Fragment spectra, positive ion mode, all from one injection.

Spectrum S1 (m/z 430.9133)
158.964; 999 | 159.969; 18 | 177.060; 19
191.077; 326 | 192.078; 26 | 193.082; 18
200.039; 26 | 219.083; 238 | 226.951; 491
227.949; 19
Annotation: Likely salt cluster ion: C6O6F9Na4+. RT 54 s.

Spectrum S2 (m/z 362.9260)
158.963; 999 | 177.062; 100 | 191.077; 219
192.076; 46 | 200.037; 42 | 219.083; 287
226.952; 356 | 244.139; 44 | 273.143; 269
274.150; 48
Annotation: Likely salt cluster ion: C5HO6F6Na4+. This scan alone may not settle the call. RT 55 s.

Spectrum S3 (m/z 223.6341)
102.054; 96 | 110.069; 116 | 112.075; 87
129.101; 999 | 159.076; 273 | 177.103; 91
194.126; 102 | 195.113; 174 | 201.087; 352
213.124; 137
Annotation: Unknown. RT 59 s.

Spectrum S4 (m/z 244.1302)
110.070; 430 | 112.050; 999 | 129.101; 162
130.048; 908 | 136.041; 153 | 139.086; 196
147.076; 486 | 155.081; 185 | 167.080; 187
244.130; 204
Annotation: Small ions: 155.081 C7H11N2O2+, 147.076 C5H11N2O3+, 139.086 C7H11N2O+, 112.050 C4H6N3O+. RT 60 s.

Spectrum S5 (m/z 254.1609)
98.061; 53 | 110.071; 34 | 125.071; 113 "C6H9N2O+"
166.133; 33 | 167.116; 230 "C7H13N5+•" | 192.100; 39
194.127; 95 "C10H16N3O+ (loss of CH4N2O)" | 195.111; 999 "C10H15N2O2+ (loss of CH5N3)" | 196.115; 115
254.159; 155 "C11H20N5O2+ (precursor)"
Annotation: [M+H]+ of C11H19N5O2; a weak lead is Verpacamide A, NC(N)=NCCCC1NC(=O)C2CCCN2C1=O or something close to it. Likely class: Carboxylic acids and derivatives. RT 78 s.
Chance of each structure for C11H19N5O2 [M+H]+: 57% Verpacamide A, NC(N)=NCCCC1NC(=O)C2CCCN2C1=O | 43% something else

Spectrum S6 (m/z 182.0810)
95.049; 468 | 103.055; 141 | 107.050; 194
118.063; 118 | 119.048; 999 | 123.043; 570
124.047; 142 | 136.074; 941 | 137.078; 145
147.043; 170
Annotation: Best ion formula, uncertain: C9H12NO3+. The call may need more than this one scan. RT 79 s.

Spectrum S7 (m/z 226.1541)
110.070; 87 "C5H8N3+" | 121.056; 79 | 125.071; 419 "C6H9N2O+"
137.118; 60 | 141.065; 64 "C6H9N2O2+ (loss of C5H11N)" | 154.073; 467 "C7H10N2O2+•"
181.136; 229 | 181.948; 79 | 209.128; 999 "C11H17N2O2+ (loss of NH3)"
210.128; 155
Annotation: Best ion formula, uncertain: C11H20N3O2+. The call may need more than this one scan. RT 88 s.

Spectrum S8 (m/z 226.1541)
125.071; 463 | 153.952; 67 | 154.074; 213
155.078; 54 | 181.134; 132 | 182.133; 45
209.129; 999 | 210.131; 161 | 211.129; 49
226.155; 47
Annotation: Best ion formula, uncertain: C11H20N3O2+. The call may need more than this one scan. RT 91 s.

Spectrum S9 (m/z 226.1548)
110.068; 42 | 125.071; 527 | 126.076; 94
153.065; 43 "C7H9N2O2+ (loss of C4H11N)" | 154.072; 276 "C7H10N2O2+•" | 155.081; 55 "C7H11N2O2+ (loss of C4H9N)"
181.133; 172 "C10H17N2O+ (loss of CH3NO)" | 209.128; 999 "C11H17N2O2+ (loss of NH3)" | 210.131; 203
226.155; 112 "C11H20N3O2+ (precursor)"
Annotation: Best ion formula, uncertain: C11H20N3O2+. The call may need more than this one scan. RT 92 s.

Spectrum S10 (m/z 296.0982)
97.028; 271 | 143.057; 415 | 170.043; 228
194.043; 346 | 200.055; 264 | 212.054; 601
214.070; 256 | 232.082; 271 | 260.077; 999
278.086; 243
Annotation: Neutral losses: H2O to 278.086, 2 H2O to 260.077, CH2O2 + H2O to 232.082. Small ions: 97.028 C5H5O2+. RT 92 s.

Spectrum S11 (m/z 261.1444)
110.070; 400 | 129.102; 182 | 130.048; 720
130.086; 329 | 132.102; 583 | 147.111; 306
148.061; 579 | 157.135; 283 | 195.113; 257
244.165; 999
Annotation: Best ion formula, uncertain: C11H21N2O5+. This scan alone may not settle the call. RT 95 s.

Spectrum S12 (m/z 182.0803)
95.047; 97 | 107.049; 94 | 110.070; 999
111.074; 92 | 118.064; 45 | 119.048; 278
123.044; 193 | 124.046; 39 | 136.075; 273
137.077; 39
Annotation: Best ion formula, uncertain: C9H12NO3+. This ion alone may not settle the call. Much of the strong signal is not assigned to this ion. RT 100 s.

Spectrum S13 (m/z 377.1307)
102.055; 608 "C4H8NO2+" | 130.051; 158 | 133.060; 468 "C4H9N2O3+"
154.050; 180 "C7H8NO3+" | 171.077; 147 | 182.044; 632 "C8H8NO4+"
199.072; 421 | 217.083; 999 | 227.068; 264 "C12H9N3O2+•"
245.079; 306 "C12H11N3O3+•"
Annotation: Composition C13H21N4O9+; not identified further. RT 104 s.

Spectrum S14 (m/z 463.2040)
127.086; 417 "C6H11N2O+" | 148.060; 226 "C5H10NO4+" | 171.077; 413 "C7H11N2O3+"
175.089; 251 | 187.107; 476 "C8H15N2O3+" | 189.087; 667 "C7H13N2O4+"
217.082; 999 | 227.065; 131 "C9H11N2O5+" | 245.077; 368
247.128; 257 "C10H19N2O5+"
Annotation: C18H31N4O10+; most likely C18H30N4O10 as [M+H]+. No structure assigned. Likely class: Polypeptides. RT 107 s.
Chance of each structure for C18H30N4O10 [M+H]+: 10% CC(C)C(NC(=O)C(CC(=O)O)NC(=O)C(N)C(C)O)C(=O)NC(CCC(=O)O)C(=O)O (in silico) | 90% something else

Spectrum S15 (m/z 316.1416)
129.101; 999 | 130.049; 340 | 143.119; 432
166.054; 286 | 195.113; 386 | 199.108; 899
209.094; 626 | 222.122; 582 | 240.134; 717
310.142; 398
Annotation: Small ions: 130.049 C5H8NO3+. RT 108 s.

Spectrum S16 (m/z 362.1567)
127.087; 103 "C6H11N2O+" | 130.049; 87 "C5H8NO3+" | 133.059; 61
142.085; 296 "C7H12NO2+" | 148.061; 112 "C5H10NO4+" | 169.097; 73 "C8H13N2O2+"
170.080; 55 "C8H12NO3+" | 183.112; 101 "C9H15N2O2+" | 187.107; 999 "C8H15N2O3+"
188.111; 85
Annotation: [M+H]+ of C14H23N3O8; a weak lead is Asp-Val-Glu, CC(C)C(NC(=O)C(N)CC(=O)O)C(=O)NC(CCC(=O)O)C(=O)O or something close to it. RT 109 s.
Chance of each structure for C14H23N3O8 [M+H]+: 33% Asp-Val-Glu, CC(C)C(NC(=O)C(N)CC(=O)O)C(=O)NC(CCC(=O)O)C(=O)O | 67% something else

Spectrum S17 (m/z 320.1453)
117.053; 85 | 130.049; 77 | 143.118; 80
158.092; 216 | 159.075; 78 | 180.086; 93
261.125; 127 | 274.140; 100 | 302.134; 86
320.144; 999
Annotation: Neutral losses: H2O to 302.134, C6H10O5 to 158.092. Small ions: 143.118 C7H15N2O+, 130.049 C5H8NO3+. RT 109 s.

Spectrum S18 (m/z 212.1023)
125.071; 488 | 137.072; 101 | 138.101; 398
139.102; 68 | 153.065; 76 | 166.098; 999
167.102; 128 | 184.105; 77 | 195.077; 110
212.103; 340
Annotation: Composition C9H14N3O3+; not identified further. This scan alone may not settle the call. RT 110 s.

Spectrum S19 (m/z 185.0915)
110.072; 999 | 111.075; 156 | 118.941; 201
125.072; 165 | 136.956; 210 | 137.069; 106
139.087; 122 | 154.962; 125 | 157.096; 138 "C7H13N2O2+ (loss of CO)"
185.089; 186 "C8H13N2O3+ (precursor)"
Annotation: C8H13N2O3+; most likely C8H12N2O3 as [M+H]+. No structure assigned. This scan alone may not settle the call. RT 114 s.

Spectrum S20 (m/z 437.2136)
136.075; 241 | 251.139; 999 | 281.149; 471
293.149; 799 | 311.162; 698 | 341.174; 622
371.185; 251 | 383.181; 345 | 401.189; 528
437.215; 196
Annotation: Neutral losses: 3 H2O to 383.181. Small ions: 136.075 C8H10NO+. RT 118 s.

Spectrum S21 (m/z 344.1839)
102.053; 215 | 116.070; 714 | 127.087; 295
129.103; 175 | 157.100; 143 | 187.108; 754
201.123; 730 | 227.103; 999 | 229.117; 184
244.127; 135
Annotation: Small ions: 157.100 C12H13+, 116.070 C5H10NO2+. RT 124 s.

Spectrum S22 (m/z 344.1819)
102.054; 371 "C4H8NO2+" | 116.069; 969 "C5H10NO2+" | 127.086; 350 "C6H11N2O+"
155.081; 213 "C7H11N2O2+" | 181.097; 209 "C9H13N2O2+" | 187.107; 958 "C8H15N2O3+"
201.122; 999 "C9H17N2O3+" | 202.127; 141 | 227.102; 974 "C10H15N2O4+"
244.130; 265
Annotation: Best ion formula, uncertain: C15H26N3O6+. RT 124 s.

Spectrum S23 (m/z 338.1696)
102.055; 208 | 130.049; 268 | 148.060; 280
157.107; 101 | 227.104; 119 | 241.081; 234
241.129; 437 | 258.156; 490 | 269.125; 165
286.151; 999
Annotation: Small ions: 157.107 C6H13N4O+, 130.049 C5H8NO3+, 102.055 C4H8NO2+. RT 128 s.

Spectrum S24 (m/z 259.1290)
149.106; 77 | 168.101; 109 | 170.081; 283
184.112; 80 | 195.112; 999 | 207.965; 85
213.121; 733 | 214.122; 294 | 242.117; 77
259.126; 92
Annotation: Neutral losses: CH2O2 + H2O to 195.112. Small ions: 170.081 C8H12NO3+. RT 128 s.

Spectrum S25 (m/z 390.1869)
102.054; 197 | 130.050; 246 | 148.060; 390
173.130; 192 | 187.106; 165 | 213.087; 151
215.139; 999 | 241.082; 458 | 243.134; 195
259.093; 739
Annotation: C16H28N3O8+; most likely C16H27N3O8 as [M+H]+. No structure assigned. RT 129 s.

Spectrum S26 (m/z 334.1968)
101.068; 60 | 126.091; 42 "C7H12NO+" | 142.122; 117 "C8H16NO+"
143.117; 95 "C7H15N2O+" | 169.129; 43 | 185.093; 48
187.143; 999 "C9H19N2O2+" | 188.147; 131 | 201.121; 40
215.138; 58 "C10H19N2O3+"
Annotation: C14H28N3O6+; most likely C14H27N3O6 as [M+H]+. No structure assigned. This scan alone may not settle the call. RT 130 s.

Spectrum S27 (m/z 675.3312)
241.129; 163 "C10H17N4O3+" | 243.132; 34 | 259.095; 38 "C15H15O4+"
269.123; 124 | 286.150; 34 "C11H20N5O4+" | 528.278; 36
546.290; 107 | 658.301; 103 "C27H44N7O12+ (loss of NH3)" | 659.306; 51
675.331; 999 "C27H47N8O12+ (precursor)"
Annotation: C27H47N8O12+; most likely C27H46N8O12 as [M+H]+. No structure assigned. RT 130 s.
Chance of each structure for C27H46N8O12 [M+H]+: 16% CC(C)CC(NC(=O)C(CCC(=O)O)NC(=O)C(N)CCCN=C(N)N)C(=O)NC(CCC(=O)O)C(=O)NC(CCC(=O)O)C(=O)O | 5% CCC(C)C(NC(=O)C(CCC(=O)O)NC(=O)C(N)CCCNC(=N)N)C(=O)NC(CCC(=O)O)C(=O)NC(CCC(=O)O)C(=O)O (in silico) | 79% something else

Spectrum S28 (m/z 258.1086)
102.056; 97 | 129.067; 95 | 130.049; 999 "C5H8NO3+"
150.051; 83 "C3H8N3O4+" | 173.095; 99 | 176.026; 96
195.078; 159 | 223.073; 86 | 241.084; 117
243.030; 85
Annotation: Best ion formula, uncertain: C10H16N3O5+. Likely class: Carboxylic acids and derivatives. RT 139 s.

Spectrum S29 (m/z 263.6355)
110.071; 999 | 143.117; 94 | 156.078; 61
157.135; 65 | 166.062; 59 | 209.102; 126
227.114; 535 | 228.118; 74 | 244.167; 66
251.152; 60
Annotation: No confident match or formula. RT 153 s.

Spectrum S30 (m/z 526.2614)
110.071; 616 "C5H8N3+" | 209.103; 168 "C9H13N4O2+" | 227.113; 999 "C9H15N4O3+"
228.115; 131 | 244.165; 105 "C11H22N3O3+" | 341.218; 114
409.218; 72 "C18H29N6O5+" | 437.219; 101 | 508.248; 119 "C22H34N7O7+ (loss of H2O)"
526.262; 186 "C22H36N7O8+ (precursor)"
Annotation: [M+H]+ of C22H35N7O8; a weak lead is CC(C)CC(NC(=O)CNC(=O)C(N)CCC(=O)O)C(=O)NC(Cc1cnc[nH]1)C(=O)NC(C)C(=O)O or something close to it. Likely class: Polypeptides. RT 154 s.
Chance of each structure for C22H35N7O8 [M+H]+: 24% CC(C)CC(NC(=O)CNC(=O)C(N)CCC(=O)O)C(=O)NC(Cc1cnc[nH]1)C(=O)NC(C)C(=O)O | 3% CCC(C)C(NC(=O)CNC(=O)C(N)CCC(=O)O)C(=O)NC(Cc1cnc[nH]1)C(=O)NC(C)C(=O)O (in silico) | 73% something else

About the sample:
Instrument: maXis
Medium: BHI broth, anaerobic
Run type: medium control
Time: day 10
Extract: methanol-water (4:1)
Project: C.acnes and S.aureus BHI coculture
